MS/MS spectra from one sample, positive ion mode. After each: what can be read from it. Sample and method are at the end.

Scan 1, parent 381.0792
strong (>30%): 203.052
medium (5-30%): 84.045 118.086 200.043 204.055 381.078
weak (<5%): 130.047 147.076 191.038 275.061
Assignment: By mass alone: 118.086 C5H12NO2+. Tentative formulas, best first: C18H16ClF2N2O3+, score 0.18. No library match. Retention time: 0.3 min.

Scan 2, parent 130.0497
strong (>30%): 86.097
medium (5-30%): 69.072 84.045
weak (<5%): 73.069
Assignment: Tentative composition C5H8NO3+. This spectrum alone may not be enough to confirm it. Some main peaks are unassigned, so the spectrum may be mixed. Retention time: 0.3 min.

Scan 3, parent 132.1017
strong (>30%): 86.097 [C5H12N+]
medium (5-30%): 69.071 [C5H9+] 87.100
weak (<5%): 86.074
Assignment: Tentatively Leucine, CC(C)CC(N)C(=O)O or a related isomer (C6H13NO2, [M+H]+). Likely class: Carboxylic acids and derivatives. Estimated probability 0.56. Retention time: 0.4 min.
Structure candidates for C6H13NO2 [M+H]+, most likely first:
- 56% Leucine, CC(C)CC(N)C(=O)O
- 8% Isoleucine, CCC(C)C(N)C(=O)O
- 36% none of these

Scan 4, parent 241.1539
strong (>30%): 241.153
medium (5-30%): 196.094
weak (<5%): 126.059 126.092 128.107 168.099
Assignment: Tentative composition C12H21N2O3+. Retention time: 0.4 min.

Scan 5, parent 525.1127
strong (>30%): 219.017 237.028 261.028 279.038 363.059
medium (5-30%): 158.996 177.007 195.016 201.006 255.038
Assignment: Losses from the precursor: C6H10O5 to 363.059, C12H20O10 to 201.006. No formula scored well. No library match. Retention time: 0.7 min.

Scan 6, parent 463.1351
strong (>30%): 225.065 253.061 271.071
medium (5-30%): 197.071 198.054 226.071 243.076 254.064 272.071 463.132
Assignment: Tentative formulas, best first: C21H23N2O10+, score 0.28. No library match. Retention time: 0.7 min.

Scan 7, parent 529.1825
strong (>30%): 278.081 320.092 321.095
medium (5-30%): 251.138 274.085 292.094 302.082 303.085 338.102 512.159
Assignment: Tentative formulas, best first: C26H29N2O10+, score 0.26. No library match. Retention time: 0.8 min.

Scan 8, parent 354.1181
strong (>30%): 162.055 [C9H8NO2+]
medium (5-30%): 134.060 [C8H8NO+] 163.058 180.065 [C9H10NO3+]
weak (<5%): 144.043 145.028
Assignment: Tentatively Nc1ccc(C=CC(=O)OC2CC(O)(C(=O)O)CC(O)C2O)cc1O or a related isomer (C16H19NO8, [M+H]+). Likely class: Organooxygen compounds. Estimated probability 0.52. Retention time: 0.8 min.
Structure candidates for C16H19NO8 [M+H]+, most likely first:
- 28% Nc1cc(C=CC(=O)OC2CC(O)(C(=O)O)CC(O)C2O)ccc1O
- 28% Nc1ccc(C=CC(=O)OC2CC(O)(C(=O)O)CC(O)C2O)cc1O
- 44% none of these

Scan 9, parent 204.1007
strong (>30%): 118.065 [C8H8N+] 132.080 [C9H10N+] 143.072 [C10H9N+•] 144.080 [C10H10N+] 146.060 [C9H8NO+]
medium (5-30%): 130.065 [C9H8N+] 142.064 [C10H8N+] 159.091 170.059 [C11H8NO+] 188.070 [C11H10NO2+]
Assignment: Tentative composition C12H14NO2+. Likely class: Indoles and derivatives. Estimated probability 0.84. Retention time: 0.9 min.

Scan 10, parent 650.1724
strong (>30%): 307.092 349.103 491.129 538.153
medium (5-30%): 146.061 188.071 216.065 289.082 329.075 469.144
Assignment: Tentative formulas, best first: C30H36NO11S2+, score 0.18. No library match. Retention time: 1.3 min.

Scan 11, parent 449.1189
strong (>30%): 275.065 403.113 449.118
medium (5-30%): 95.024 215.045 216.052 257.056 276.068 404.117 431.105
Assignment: Losses from the precursor: CH2O2 to 403.113. By mass alone: 95.024 C4H3N2O+. No formula scored well. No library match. Retention time: 1.5 min.

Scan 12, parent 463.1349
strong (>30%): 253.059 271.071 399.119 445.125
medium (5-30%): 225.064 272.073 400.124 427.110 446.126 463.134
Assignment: Losses from the precursor: H2O to 445.125, CH2O2 + H2O to 399.119. Tentative formulas, best first: C21H23N2O10+, score 0.68. Top candidate: [M+H]+ of C21H22N2O10. Under C21H23N2O10+: main product ions: 445.125 C21H21N2O9+, 427.110 C21H19N2O8+, 399.119 C20H19N2O7+, 271.071 C14H11N2O4+, 253.059 C14H9N2O3+, 225.064 C13H9N2O2+. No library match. Retention time: 1.5 min.

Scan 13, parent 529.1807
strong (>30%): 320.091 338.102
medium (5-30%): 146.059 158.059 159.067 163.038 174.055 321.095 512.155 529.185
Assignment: Losses from the precursor: NH3 to 512.155. Tentative formulas, best first: C18H33N4O12S+, score 0.14. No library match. Retention time: 1.5 min.

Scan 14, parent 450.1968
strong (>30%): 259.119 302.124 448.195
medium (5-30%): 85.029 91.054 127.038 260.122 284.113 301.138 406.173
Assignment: By mass alone: 91.054 C7H7+, 85.029 C4H5O2+. No formula scored well. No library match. Retention time: 1.9 min.

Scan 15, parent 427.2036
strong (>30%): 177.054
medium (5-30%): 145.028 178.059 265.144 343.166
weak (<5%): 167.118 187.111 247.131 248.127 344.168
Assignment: No formula scored well. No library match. Retention time: 1.9 min.

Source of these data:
Source given for the study: food metagenome
MS platform: maXis
Preparation in this study: Standard ethanol extraction of food; C18 reversed-phase UHPLC, Bruker maXis Impact QTOF, positive polarity LC-MS/MS.
Extract: ethanol
Material: Eggplant_raw
Method: C18 UHPLC, positive mode, maXis Impact
Study: GFOP - Food - plate26 fruit/veg mixed
Repository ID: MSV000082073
